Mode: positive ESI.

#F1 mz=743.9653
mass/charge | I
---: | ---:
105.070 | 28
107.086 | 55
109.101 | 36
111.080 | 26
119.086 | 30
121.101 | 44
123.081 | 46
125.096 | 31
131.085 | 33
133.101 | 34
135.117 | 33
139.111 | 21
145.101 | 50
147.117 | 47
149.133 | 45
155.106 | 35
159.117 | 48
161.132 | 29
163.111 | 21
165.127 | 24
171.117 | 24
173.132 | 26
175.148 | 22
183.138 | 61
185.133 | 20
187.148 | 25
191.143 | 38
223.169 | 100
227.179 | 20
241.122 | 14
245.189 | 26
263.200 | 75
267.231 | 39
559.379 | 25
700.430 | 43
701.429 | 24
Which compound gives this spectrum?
Fragments with one fitting formula: 171.117 C13H15+, 149.133 C11H17+, 147.117 C11H15+, 145.101 C11H13+, 135.117 C10H15+, 133.101 C10H13+, 121.101 C9H13+, 119.086 C9H11+, 109.101 C8H13+, 107.086 C8H11+, 105.070 C8H9+. It comes off at 16.2 min.

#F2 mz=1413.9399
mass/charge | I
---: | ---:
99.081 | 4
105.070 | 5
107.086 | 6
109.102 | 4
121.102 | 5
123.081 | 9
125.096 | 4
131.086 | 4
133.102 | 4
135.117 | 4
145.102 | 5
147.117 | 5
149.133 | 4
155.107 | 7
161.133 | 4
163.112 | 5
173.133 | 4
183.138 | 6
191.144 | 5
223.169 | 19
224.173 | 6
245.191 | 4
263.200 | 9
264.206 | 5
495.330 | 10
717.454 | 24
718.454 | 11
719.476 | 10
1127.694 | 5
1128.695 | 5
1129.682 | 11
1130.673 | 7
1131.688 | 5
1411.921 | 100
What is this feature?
Fragments with one fitting formula: 155.107 C9H15O2+, 121.102 C9H13+, 107.086 C8H11+. It comes off at 16.2 min.

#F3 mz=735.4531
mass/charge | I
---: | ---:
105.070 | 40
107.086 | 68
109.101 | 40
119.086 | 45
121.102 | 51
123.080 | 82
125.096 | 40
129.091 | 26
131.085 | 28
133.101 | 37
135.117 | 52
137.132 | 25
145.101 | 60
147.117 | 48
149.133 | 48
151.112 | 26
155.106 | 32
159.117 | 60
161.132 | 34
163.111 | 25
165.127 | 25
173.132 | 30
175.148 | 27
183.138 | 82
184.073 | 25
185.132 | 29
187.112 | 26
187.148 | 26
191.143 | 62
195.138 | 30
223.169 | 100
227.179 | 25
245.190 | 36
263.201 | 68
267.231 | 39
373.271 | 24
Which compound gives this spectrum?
Fragments with one fitting formula: 149.133 C11H17+, 145.101 C11H13+, 137.132 C10H17+, 135.117 C10H15+, 133.101 C10H13+, 121.102 C9H13+, 119.086 C9H11+, 109.101 C8H13+, 107.086 C8H11+, 105.070 C8H9+. It comes off at 16.2 min.

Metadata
Sample origin: Theonella swinhoei
Mass spectrometer: Q Exactive
Study design: Extracts of Theonella swinhoei (white chemotype) sponges from Israel and Japan were analysed by LC-MS to study production of theonellamide peptides. Runs cover whole sponge, separated cell fractions and different extraction or acquisition settings.
Preparation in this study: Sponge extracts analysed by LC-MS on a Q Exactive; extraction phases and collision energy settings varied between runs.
Material: sponge tissue
Project: Theonella swinhoei (white chemotype)
